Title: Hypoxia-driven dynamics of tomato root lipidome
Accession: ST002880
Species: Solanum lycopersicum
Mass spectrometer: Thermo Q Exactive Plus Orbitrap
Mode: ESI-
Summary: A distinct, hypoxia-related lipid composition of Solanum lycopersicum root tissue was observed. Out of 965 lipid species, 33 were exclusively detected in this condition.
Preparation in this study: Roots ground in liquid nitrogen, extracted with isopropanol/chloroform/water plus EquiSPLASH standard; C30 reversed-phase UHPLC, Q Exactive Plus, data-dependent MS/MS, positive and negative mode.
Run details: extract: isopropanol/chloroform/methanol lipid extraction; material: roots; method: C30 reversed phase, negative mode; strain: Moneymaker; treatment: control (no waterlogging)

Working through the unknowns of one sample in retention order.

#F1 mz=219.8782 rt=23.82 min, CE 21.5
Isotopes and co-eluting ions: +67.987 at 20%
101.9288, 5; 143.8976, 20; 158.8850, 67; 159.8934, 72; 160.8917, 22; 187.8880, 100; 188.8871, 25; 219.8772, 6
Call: Likely inorganic or metal-containing ion.

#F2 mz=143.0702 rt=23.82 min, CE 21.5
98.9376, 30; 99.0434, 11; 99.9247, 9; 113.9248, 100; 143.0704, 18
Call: Likely inorganic or metal-containing ion. The spectrum may be mixed.

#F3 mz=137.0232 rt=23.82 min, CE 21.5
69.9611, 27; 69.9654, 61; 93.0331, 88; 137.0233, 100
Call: Likely inorganic or metal-containing ion. The spectrum may be mixed.

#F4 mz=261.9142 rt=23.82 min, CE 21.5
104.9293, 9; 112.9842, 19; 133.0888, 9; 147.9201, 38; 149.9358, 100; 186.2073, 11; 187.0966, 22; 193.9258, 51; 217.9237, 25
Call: Likely inorganic or metal-containing ion.

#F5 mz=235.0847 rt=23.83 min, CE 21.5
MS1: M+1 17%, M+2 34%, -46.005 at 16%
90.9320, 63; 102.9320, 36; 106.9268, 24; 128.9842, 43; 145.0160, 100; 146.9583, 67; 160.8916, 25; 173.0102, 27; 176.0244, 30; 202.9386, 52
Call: Likely inorganic or metal-containing ion. A better scan would help confirm this.

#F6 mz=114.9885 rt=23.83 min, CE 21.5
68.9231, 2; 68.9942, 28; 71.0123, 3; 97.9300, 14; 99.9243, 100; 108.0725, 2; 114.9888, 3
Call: Likely inorganic or metal-containing ion. A better scan would help confirm this. The spectrum may be mixed.

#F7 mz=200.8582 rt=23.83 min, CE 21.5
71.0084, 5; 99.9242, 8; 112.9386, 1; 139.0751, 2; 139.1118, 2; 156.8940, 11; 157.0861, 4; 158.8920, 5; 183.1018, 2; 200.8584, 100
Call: Likely inorganic or metal-containing ion. The spectrum may be mixed.

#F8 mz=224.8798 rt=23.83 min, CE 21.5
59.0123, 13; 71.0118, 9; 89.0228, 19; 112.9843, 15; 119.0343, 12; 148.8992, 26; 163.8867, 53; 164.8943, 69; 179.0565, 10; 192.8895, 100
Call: Likely inorganic or metal-containing ion. The spectrum may be mixed.

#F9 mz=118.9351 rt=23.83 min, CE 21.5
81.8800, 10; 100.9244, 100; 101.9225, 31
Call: Likely inorganic or metal-containing ion. A better scan would help confirm this. The spectrum may be mixed.

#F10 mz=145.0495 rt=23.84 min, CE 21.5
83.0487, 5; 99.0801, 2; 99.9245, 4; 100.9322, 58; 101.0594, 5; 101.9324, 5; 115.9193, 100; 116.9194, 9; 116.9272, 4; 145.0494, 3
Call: Likely inorganic or metal-containing ion. The spectrum may be mixed.

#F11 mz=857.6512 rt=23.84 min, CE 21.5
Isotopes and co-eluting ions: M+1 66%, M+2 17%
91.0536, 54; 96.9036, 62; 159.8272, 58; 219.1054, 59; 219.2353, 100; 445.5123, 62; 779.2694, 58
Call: Tentative composition C52H89O9-. A better scan would help confirm this. Some main peaks are unassigned, so the spectrum may be mixed.

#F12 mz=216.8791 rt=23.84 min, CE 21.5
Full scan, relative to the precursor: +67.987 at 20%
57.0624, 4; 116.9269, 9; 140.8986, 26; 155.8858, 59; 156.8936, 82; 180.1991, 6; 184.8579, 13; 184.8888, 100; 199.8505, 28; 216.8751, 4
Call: Likely inorganic or metal-containing ion.

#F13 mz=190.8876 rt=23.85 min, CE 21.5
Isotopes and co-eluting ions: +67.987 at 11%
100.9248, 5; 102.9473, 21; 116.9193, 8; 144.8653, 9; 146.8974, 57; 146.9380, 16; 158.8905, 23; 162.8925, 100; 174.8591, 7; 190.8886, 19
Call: Likely inorganic or metal-containing ion.

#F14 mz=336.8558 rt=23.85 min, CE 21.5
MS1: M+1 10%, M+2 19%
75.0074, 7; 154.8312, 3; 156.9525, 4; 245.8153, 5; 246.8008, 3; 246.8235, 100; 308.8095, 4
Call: Likely inorganic or metal-containing ion. A better scan would help confirm this.

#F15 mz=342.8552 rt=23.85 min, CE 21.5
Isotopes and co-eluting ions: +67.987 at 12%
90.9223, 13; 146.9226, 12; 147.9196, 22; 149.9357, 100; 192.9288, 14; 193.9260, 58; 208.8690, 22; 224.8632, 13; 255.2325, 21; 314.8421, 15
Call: Likely inorganic or metal-containing ion.

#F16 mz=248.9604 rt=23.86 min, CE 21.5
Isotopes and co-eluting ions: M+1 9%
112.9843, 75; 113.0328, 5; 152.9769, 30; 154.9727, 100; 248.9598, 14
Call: Likely inorganic or metal-containing ion.

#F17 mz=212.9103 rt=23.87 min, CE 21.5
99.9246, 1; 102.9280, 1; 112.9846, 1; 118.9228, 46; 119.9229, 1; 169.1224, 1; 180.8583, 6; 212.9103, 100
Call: Likely inorganic or metal-containing ion.

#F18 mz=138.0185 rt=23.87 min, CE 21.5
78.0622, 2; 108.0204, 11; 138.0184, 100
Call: Likely inorganic or metal-containing ion. A better scan would help confirm this.

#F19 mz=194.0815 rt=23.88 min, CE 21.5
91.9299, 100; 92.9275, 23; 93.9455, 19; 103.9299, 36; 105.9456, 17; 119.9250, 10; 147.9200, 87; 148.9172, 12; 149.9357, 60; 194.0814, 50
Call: Likely inorganic or metal-containing ion. The spectrum may be mixed.

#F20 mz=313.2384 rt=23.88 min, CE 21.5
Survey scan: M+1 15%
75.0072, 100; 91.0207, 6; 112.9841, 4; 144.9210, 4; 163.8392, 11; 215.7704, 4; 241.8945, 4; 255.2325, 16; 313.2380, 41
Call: Likely formula C18H34O4 ([M-H]-, ion C18H33O4-). Some main peaks are unassigned, so the spectrum may be mixed.

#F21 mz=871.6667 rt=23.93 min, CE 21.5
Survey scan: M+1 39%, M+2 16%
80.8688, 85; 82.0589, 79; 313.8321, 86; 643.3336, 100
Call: Tentative composition C53H91O9-. A better scan would help confirm this. Some main peaks are unassigned, so the spectrum may be mixed.

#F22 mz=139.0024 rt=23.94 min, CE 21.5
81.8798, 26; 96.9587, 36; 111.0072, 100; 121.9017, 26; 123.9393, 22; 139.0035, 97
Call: Likely inorganic or metal-containing ion.

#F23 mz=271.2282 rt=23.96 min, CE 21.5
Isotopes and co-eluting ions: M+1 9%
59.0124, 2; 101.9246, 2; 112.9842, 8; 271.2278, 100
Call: Tentative composition C16H31O3-. A better scan would help confirm this.

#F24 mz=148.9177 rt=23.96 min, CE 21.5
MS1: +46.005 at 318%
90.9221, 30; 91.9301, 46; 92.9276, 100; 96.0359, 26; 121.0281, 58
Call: Likely inorganic or metal-containing ion.

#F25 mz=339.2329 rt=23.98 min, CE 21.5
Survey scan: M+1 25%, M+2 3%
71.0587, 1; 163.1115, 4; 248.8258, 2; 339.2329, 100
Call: Tentative composition C23H31O2-.

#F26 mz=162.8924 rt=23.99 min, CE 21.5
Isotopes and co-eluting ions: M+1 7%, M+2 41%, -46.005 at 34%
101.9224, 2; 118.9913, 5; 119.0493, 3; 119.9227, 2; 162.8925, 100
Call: Likely inorganic or metal-containing ion. A better scan would help confirm this.

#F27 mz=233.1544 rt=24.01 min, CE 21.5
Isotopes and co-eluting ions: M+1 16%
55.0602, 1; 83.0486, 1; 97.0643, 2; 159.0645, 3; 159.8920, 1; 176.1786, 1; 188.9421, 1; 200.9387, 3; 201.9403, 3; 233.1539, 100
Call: Likely inorganic or metal-containing ion. A better scan would help confirm this.

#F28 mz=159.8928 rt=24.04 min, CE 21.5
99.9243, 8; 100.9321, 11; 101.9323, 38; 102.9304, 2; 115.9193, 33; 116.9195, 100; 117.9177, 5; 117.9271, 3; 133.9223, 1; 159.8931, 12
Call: Likely inorganic or metal-containing ion. The spectrum may be mixed.

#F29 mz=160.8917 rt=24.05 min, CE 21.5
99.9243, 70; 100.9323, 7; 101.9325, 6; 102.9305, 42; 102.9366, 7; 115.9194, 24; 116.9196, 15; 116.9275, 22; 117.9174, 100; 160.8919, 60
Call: Likely inorganic or metal-containing ion. The spectrum may be mixed.

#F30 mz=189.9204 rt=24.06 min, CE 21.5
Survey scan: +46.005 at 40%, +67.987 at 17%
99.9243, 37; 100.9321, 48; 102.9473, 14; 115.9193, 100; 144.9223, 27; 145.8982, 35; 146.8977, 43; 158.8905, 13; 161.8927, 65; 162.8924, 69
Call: Likely inorganic or metal-containing ion.

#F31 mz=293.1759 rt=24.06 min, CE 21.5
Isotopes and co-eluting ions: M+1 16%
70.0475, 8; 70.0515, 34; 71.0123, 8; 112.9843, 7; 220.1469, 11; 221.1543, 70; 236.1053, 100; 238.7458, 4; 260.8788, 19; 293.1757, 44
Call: Tentative composition C17H25O4-. The call may need more than this one scan.
Peaks: 293.1757 = precursor; 236.1053 = C13H16O4-•; 221.1543 = C14H21O2- (loss of C3H4O2); 220.1469 = C14H20O2-•

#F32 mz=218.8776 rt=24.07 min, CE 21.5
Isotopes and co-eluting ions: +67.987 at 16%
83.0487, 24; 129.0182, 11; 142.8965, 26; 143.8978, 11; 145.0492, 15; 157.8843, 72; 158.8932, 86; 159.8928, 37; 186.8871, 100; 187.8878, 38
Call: Likely inorganic or metal-containing ion.

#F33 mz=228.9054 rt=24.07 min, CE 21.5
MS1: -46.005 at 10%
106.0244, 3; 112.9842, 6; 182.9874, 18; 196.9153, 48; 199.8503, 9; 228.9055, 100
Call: Likely inorganic or metal-containing ion.

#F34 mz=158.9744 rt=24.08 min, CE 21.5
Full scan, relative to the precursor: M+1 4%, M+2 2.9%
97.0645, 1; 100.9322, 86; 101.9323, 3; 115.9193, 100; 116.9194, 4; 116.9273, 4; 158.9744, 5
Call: Likely inorganic or metal-containing ion.
